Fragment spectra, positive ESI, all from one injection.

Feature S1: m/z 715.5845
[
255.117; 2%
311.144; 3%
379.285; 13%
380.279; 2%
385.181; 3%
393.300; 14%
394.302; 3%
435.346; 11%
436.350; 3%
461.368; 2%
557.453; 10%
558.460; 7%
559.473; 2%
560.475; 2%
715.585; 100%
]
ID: Best ion formula, uncertain: C43H80NaO6+. RT 9.6 min.
Peak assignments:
- 379.285 C23H39O4+
- 393.300 C24H41O4+
- 435.346 C27H47O4+
- 557.453 C34H62NaO4+
- 559.473 C36H63O4+
- 715.585 C43H80NaO6+ precursor

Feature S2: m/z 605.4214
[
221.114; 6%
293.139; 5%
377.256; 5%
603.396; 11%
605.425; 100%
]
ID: Best ion formula, uncertain: C35H58N4NaOS+. This scan alone may not settle the call. RT 9.7 min.

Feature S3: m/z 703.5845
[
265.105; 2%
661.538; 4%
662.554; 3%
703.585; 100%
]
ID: Best ion formula, uncertain: C42H80NaO6+. RT 9.4 min.
Peak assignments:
- 265.105 C12H18NaO5+
- 661.538 C39H74NaO6+
- 703.585 C42H80NaO6+ precursor

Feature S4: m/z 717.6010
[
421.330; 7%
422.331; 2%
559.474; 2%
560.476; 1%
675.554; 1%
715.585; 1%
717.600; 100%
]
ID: Best ion formula, uncertain: C43H82NaO6+. RT 9.9 min.
Peak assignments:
- 675.554 C40H76NaO6+
- 717.600 C43H82NaO6+ precursor

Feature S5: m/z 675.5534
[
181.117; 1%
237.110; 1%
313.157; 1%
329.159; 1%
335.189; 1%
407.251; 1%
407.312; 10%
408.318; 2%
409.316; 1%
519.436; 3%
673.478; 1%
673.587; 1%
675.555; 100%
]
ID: Likely formula C40H76O6 ([M+Na]+, ion C40H76NaO6+). Likely class: Glycerolipids. This scan alone may not settle the call. RT 9.6 min.
Peak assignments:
- 237.110 C11H18NaO4+
- 407.312 C23H44NaO4+
- 675.555 C40H76NaO6+ precursor

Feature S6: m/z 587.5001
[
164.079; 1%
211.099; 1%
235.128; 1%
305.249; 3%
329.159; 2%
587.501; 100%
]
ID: Best ion formula, uncertain: C36H68NaO4+. This scan alone may not settle the call. RT 9.6 min.

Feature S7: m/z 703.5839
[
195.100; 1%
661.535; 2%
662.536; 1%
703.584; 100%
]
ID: The ion is C42H80NaO6+. This scan alone may not settle the call. RT 9.5 min.

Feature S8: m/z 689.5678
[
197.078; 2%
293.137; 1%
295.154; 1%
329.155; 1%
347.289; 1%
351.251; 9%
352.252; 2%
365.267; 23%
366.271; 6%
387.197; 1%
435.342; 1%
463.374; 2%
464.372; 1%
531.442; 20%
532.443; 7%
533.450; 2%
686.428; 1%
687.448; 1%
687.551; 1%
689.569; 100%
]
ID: Best ion formula, uncertain: C41H78NaO6+. This scan alone may not settle the call. RT 9.4 min.

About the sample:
Acquired on: maXis
Study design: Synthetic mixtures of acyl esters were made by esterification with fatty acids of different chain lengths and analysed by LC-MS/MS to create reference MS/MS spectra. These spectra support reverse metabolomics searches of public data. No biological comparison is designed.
Material: synthetic acyl ester mixture with fatty acid C9:0
Method: LC-MS/MS, maXis Q-ToF, positive mode
Run type: standard
Data set: Synthetic mixtures of acyl esters
